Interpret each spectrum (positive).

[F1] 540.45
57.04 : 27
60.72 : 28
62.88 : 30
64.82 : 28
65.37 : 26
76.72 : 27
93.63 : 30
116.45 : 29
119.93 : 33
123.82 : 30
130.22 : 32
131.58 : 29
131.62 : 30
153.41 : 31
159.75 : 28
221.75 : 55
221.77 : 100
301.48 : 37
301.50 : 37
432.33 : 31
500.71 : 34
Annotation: The ion is C28H62NO8+. This scan alone may not settle the call. It comes off at 392 s. Collision energy 30.

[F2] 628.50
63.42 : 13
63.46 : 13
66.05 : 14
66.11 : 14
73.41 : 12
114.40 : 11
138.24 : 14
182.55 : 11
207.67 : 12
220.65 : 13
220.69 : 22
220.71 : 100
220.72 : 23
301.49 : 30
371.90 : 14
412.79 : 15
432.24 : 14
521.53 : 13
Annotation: The ion is C32H70NO10+. This scan alone may not settle the call. It comes off at 392 s. Collision energy 30.

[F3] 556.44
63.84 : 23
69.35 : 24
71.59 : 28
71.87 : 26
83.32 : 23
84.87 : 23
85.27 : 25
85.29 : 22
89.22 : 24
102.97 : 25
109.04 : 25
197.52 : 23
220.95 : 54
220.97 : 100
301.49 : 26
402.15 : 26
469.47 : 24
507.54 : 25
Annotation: The ion is C28H62NO9+. This scan alone may not settle the call. It comes off at 389 s. Collision energy 30.

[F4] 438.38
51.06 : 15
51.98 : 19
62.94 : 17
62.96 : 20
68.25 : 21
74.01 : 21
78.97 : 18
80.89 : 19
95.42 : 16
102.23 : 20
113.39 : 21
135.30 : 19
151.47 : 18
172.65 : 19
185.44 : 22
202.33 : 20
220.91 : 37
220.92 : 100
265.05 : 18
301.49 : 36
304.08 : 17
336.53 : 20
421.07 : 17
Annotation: The ion is C23H52NO6+. This scan alone may not settle the call. It comes off at 392 s. Collision energy 30.

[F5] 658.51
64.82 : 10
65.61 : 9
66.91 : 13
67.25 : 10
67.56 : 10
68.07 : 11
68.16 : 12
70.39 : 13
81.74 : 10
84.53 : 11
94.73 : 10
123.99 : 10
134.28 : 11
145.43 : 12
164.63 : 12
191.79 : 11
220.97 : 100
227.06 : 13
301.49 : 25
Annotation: The ion is C33H72NO11+. This scan alone may not settle the call. It comes off at 389 s. Collision energy 30.

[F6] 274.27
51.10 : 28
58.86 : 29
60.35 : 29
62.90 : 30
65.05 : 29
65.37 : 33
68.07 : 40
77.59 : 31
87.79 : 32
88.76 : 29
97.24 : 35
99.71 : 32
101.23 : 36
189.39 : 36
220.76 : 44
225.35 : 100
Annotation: The ion is C16H36NO2+. This scan alone may not settle the call. It comes off at 388 s. Collision energy 30.

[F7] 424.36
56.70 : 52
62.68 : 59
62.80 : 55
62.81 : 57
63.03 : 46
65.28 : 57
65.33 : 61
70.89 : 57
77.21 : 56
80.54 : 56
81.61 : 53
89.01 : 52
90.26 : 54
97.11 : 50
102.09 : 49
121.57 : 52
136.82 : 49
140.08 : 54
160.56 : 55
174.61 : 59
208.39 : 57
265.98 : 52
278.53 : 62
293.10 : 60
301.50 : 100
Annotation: The ion is C22H50NO6+. This scan alone may not settle the call. It comes off at 390 s. Collision energy 30.

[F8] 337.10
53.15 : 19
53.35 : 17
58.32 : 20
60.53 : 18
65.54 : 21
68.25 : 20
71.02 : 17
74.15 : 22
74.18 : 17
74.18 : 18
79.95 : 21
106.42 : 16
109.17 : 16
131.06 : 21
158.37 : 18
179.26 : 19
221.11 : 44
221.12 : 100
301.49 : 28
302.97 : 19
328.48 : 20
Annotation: Ion formula probably C18H18NaO5+. Another ion of the same compound would help confirm this. It comes off at 392 s. Collision energy 30.

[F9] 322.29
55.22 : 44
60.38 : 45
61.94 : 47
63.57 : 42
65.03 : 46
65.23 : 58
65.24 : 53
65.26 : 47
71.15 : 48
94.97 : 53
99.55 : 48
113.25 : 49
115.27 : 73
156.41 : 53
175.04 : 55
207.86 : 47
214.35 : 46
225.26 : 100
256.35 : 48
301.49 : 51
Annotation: Reads as siloxane background ion. This scan alone may not settle the call. (p = 0.93). It comes off at 387 s. Collision energy 30.

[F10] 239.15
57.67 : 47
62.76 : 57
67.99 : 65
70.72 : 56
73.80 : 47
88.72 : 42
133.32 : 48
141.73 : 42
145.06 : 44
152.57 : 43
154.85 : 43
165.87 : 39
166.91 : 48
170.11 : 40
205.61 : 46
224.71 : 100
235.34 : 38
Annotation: Ion formula probably C10H23O6+. This scan alone may not settle the call. The spectrum may be mixed. It comes off at 393 s. Collision energy 30.

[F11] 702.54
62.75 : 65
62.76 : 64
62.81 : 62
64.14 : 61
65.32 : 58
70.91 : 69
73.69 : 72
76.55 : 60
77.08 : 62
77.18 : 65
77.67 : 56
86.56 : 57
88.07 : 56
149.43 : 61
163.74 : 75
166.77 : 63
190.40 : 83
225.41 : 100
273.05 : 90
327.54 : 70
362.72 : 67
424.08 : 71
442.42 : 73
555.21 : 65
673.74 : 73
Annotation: Reads as siloxane background ion. This scan alone may not settle the call. (p = 0.93) The spectrum may be mixed. It comes off at 390 s. Collision energy 30.

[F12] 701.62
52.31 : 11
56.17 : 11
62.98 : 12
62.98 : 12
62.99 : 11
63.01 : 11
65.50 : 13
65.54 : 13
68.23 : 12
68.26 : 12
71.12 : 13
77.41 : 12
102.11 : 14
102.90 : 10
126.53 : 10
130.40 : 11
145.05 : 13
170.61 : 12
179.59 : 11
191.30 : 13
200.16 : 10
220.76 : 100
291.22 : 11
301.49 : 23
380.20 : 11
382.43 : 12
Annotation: The ion is C42H82N2NaO4+. Another ion of the same compound would help confirm this. It comes off at 388 s. Collision energy 30.

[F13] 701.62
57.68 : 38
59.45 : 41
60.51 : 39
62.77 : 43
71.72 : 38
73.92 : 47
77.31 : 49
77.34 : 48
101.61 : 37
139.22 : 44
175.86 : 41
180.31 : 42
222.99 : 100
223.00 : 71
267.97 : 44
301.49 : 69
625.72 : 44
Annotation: Ion formula probably C42H82N2NaO4+. Another ion of the same compound would help confirm this. It comes off at 393 s. Collision energy 30.

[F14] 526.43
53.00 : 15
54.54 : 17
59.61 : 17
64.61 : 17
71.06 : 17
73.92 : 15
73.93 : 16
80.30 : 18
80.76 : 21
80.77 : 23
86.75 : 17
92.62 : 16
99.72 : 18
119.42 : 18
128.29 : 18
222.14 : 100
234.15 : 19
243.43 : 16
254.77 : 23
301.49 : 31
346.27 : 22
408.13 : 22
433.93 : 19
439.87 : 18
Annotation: The ion is C27H60NO8+. This scan alone may not settle the call. It comes off at 392 s. Collision energy 30.

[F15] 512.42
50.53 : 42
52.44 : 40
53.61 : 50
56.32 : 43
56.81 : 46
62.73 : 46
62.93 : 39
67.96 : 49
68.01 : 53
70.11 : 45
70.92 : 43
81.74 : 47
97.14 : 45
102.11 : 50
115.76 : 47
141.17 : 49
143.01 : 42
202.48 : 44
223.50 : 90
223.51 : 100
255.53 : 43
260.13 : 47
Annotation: The ion is C26H58NO8+. This scan alone may not settle the call. It comes off at 390 s. Collision energy 30.

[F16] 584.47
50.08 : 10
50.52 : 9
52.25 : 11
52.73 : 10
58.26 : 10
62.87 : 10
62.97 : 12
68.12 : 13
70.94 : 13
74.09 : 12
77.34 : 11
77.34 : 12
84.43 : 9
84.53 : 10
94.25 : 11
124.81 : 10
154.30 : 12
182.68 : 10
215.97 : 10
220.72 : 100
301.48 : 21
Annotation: The ion is C30H66NO9+. This scan alone may not settle the call. It comes off at 392 s. Collision energy 30.

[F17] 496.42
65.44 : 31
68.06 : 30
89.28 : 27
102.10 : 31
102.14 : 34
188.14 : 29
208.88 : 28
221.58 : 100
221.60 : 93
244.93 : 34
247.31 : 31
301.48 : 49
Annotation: Ion formula probably C26H58NO7+. This scan alone may not settle the call. It comes off at 390 s. Collision energy 30.

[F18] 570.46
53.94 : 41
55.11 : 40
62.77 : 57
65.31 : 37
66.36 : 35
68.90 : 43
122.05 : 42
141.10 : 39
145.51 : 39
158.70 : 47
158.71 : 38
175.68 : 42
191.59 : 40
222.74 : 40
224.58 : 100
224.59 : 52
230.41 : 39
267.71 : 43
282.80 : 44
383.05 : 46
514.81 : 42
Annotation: The ion is C29H64NO9+. This scan alone may not settle the call. It comes off at 393 s. Collision energy 30.

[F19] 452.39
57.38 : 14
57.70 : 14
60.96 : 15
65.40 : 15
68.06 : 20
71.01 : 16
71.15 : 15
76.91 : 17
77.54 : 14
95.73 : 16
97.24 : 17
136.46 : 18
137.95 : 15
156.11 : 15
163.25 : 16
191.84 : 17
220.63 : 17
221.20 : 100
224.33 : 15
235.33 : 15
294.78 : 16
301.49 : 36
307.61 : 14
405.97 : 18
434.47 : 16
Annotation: The ion is C24H54NO6+. This scan alone may not settle the call. The spectrum may be mixed. It comes off at 390 s. Collision energy 30.

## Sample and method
Instrument: Thermo Q Exactive HF-X Orbitrap
Preparation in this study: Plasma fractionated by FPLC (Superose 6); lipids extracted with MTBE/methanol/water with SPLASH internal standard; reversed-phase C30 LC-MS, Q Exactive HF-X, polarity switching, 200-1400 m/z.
Run type: pooled QC
Method: reversed phase C30, polarity switching
Sample: sample source: Plasma VLDL Fraction; chromatography: Reversed phase; Thermo Accucore C30 (150 x 2.1 mm, 2.6 µm); material: Blood (plasma)
Title: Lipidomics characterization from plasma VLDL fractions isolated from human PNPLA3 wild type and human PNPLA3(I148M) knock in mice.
